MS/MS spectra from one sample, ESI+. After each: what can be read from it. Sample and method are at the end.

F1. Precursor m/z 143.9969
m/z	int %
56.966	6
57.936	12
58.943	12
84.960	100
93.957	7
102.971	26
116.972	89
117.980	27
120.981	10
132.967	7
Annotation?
Reads as inorganic or metal-containing ion. Eluted at 6.0 min.

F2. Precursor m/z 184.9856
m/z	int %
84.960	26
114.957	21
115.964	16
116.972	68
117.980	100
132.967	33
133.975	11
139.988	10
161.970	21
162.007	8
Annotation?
Reads as inorganic or metal-containing ion. Eluted at 6.1 min.

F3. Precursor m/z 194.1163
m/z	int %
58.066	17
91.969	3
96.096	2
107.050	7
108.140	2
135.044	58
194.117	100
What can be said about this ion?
[M]+ of C11H16NO2; best candidate, uncertain: (4-carboxyphenyl)methyl-trimethylazanium, C[N+](C)(C)Cc1ccc(C(=O)O)cc1. Eluted at 6.1 min.
Annotated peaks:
194.117: C11H16NO2+ precursor
135.044: C8H7O2+
107.050: C7H7O+
58.066: C3H8N+
Possible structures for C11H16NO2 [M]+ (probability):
(4-carboxyphenyl)methyl-trimethylazanium, C[N+](C)(C)Cc1ccc(C(=O)O)cc1 (0.58)
(3-carboxyphenyl)methyl-trimethylazanium, C[N+](C)(C)Cc1cccc(C(=O)O)c1 (0.06)
something else (0.36)

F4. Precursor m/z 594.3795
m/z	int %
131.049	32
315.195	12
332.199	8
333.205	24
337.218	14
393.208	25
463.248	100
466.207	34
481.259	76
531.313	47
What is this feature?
Tentative formulas, best first: C36H52NO6+ (score 0.25, explains 81%); C29H57NO9P+ (score 0.17, explains 84%). Eluted at 6.1 min.

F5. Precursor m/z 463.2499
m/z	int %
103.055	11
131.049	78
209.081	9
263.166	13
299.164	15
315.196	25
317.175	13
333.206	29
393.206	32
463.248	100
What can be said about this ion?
Best ion formula, uncertain: C29H35O5+. This ion alone may not settle the call. Eluted at 6.1 min.
Annotated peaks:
463.248: C29H35O5+ precursor
393.206: C25H29O4+
333.206: C20H29O4+
317.175: C19H25O4+
315.196: C20H27O3+
299.164: C19H23O3+
263.166: C16H23O3+
209.081: C11H13O4+
131.049: C9H7O+
103.055: C8H7+

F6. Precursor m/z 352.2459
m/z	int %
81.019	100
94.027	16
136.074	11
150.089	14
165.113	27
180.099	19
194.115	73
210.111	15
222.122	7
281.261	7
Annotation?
Ion C18H35NNaO4+, likely [M+Na]+ of C18H35NO4; structure open. Eluted at 6.3 min.
Annotated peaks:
210.111: C9H17NNaO3+
194.115: C9H17NNaO2+
180.099: C8H15NNaO2+
165.113: C7H17O4+
150.089: C7H13NNaO+
136.074: C6H11NNaO+
94.027: C3H5NNaO+
81.019: CH5O4+
Possible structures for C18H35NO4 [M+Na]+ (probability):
CCCCCCCCC1OOC(CCCCCCCC(N)=O)O1 (in silico) (0.19)
something else (0.81)

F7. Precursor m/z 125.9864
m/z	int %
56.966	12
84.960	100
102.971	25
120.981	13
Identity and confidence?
Reads as calcium adduct ion (CaC3H4NO2+). Eluted at 6.3 min.

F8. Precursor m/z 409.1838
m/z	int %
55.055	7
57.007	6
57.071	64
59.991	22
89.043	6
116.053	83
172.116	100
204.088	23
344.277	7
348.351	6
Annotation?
Unassigned. Eluted at 6.4 min.

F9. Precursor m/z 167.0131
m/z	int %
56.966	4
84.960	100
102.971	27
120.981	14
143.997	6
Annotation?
Reads as inorganic or metal-containing ion. Eluted at 6.5 min.

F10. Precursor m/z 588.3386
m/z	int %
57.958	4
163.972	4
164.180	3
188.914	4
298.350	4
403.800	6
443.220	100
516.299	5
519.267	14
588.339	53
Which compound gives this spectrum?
Tentative formulas, best first: C29H50NO11+ (score 0.21, explains 63%). Eluted at 6.7 min.

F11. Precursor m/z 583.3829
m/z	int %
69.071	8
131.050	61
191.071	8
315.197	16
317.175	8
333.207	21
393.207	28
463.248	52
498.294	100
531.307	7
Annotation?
Not annotated. Eluted at 6.7 min.

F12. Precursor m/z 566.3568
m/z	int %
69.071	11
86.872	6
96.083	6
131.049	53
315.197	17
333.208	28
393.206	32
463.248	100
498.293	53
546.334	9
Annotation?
Tentative formulas, best first: C31H53NO6P+ (score 0.11, explains 91%). Eluted at 6.7 min.

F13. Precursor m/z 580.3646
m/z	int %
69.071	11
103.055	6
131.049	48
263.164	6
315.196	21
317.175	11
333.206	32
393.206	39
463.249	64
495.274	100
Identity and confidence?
Tentative formulas, best first: C35H50NO6+ (score 0.39, explains 93%). Eluted at 6.7 min.

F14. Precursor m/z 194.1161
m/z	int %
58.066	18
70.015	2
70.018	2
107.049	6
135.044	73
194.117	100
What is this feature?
Best ion formula, uncertain: C11H16NO2+. Eluted at 6.8 min.
Annotated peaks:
194.117: C11H16NO2+ precursor
135.044: C8H7O2+
107.049: C7H7O+
58.066: C3H8N+
Possible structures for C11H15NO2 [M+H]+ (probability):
Butyl 4-aminobenzoate, CCCCOC(=O)c1ccc(N)cc1 (0.14)
CNC(C)Cc1cccc(C(=O)O)c1 (in silico) (0.03)
something else (0.83)

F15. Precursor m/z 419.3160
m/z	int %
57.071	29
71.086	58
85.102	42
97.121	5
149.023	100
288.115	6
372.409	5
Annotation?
Tentative formulas, best first: C26H43O4+ (score 0.81, explains 81%). The first would be C26H42O4 as [M+H]+. Assuming C26H43O4+: fragments: 149.023 C8H5O3+, 85.102 C6H13+, 71.086 C5H11+, 57.071 C4H9+. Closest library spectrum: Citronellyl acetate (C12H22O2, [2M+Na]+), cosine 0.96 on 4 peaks; too weak to name it. Eluted at 7.6 min.

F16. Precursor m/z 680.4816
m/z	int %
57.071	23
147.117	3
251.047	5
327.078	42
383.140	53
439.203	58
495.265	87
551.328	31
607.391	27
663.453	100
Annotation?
[M+NH4]+ of C42H63O4P, probably Tris(2,4-di-tert-butylphenyl)phosphate, CC(C)(C)c1ccc(OP(=O)(Oc2ccc(C(C)(C)C)cc2C(C)(C)C)Oc2ccc(C(C)(C)C)cc2C(C)(C)C)c(C(C)(C)C)c1. Class: Organic phosphoric acids and derivatives. Eluted at 8.1 min.
Annotated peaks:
663.453: C42H64O4P+
607.391: C38H56O4P+
551.328: C34H48O4P+
495.265: C30H40O4P+
439.203: C26H32O4P+
383.140: C22H24O4P+
327.078: C18H16O4P+
251.047: C12H12O4P+
57.071: C4H9+ (piece *C(C)(C)C)
Possible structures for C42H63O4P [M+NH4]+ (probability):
Tris(2,4-di-tert-butylphenyl)phosphate, CC(C)(C)c1ccc(OP(=O)(Oc2ccc(C(C)(C)C)cc2C(C)(C)C)Oc2ccc(C(C)(C)C)cc2C(C)(C)C)c(C(C)(C)C)c1 (0.72)
something else (0.28)

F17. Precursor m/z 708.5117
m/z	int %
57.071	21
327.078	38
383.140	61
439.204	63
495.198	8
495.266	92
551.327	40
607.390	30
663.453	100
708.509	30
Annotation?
Losses from the precursor: C2H7N to 663.453. Eluted at 8.1 min.

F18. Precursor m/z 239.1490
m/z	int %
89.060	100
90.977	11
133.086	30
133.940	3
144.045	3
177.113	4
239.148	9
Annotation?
[M+H]+ of C10H22O6, probably pentaethylene glycol, OCCOCCOCCOCCOCCO. Class: Organooxygen compounds. Eluted at 8.4 min.
Annotated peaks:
239.148: C10H23O6+ precursor
177.113: C8H17O4+ (piece *CCOCCOCCOCCO)
133.086: C6H13O3+ (piece *CCOCCOCCO)
89.060: C4H9O2+ (piece *CCOCCO)
Possible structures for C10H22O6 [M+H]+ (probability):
pentaethylene glycol, OCCOCCOCCOCCOCCO (0.89)
something else (0.11)

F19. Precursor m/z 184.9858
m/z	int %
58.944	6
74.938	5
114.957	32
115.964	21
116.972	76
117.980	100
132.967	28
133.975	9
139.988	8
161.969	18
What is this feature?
Reads as inorganic or metal-containing ion. Eluted at 8.4 min.

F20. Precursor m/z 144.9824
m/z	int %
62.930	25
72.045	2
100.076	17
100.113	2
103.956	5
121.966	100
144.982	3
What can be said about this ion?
Reads as inorganic or metal-containing ion. This scan alone may not settle the call. Eluted at 8.4 min.

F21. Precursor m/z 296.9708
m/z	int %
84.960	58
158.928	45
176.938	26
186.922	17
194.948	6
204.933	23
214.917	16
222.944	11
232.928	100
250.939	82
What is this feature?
Reads as inorganic or metal-containing ion. Eluted at 8.4 min.

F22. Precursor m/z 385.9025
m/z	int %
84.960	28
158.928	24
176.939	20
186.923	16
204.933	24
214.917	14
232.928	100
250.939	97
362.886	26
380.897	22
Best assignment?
Reads as inorganic or metal-containing ion. Eluted at 8.4 min.

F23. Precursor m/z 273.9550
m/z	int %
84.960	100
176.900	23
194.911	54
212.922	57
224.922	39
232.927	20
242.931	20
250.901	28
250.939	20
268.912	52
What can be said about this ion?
Reads as inorganic or metal-containing ion. Eluted at 8.4 min.

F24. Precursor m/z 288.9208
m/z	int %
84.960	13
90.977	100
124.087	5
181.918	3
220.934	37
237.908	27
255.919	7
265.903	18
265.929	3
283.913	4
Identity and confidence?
Reads as inorganic or metal-containing ion. Eluted at 8.5 min.

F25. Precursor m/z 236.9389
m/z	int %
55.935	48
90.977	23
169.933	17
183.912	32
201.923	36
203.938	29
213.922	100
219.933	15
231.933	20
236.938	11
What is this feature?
Reads as inorganic or metal-containing ion. Eluted at 8.6 min.

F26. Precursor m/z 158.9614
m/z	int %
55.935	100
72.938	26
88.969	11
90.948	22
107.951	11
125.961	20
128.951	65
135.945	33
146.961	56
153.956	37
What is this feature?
Reads as inorganic or metal-containing ion. Eluted at 8.6 min.

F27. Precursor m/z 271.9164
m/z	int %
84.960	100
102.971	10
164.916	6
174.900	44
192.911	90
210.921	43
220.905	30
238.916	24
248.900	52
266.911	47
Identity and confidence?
Reads as inorganic or metal-containing ion. Eluted at 8.6 min.

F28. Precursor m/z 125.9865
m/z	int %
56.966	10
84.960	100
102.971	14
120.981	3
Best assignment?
Reads as calcium adduct ion (CaC3H4NO2+). Eluted at 8.7 min.

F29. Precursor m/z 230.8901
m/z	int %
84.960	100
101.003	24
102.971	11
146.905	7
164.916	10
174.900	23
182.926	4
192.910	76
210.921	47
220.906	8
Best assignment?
Reads as inorganic or metal-containing ion. Eluted at 8.7 min.

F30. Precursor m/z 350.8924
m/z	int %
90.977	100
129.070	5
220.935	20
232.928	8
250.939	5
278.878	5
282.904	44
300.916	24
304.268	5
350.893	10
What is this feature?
Reads as inorganic or metal-containing ion. Eluted at 8.7 min.

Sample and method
Mass spectrometer: LTQ Orbitrap
Preparation in this study: Pure compounds in plates analysed by LC-MS/MS on an LTQ Orbitrap.
Sample metadata: run type: standard; method: LTQ Orbitrap, LC-MS/MS; material: pure plant-derived natural compounds
Study: MSMS-Chooser-[PF076-STDS-01]
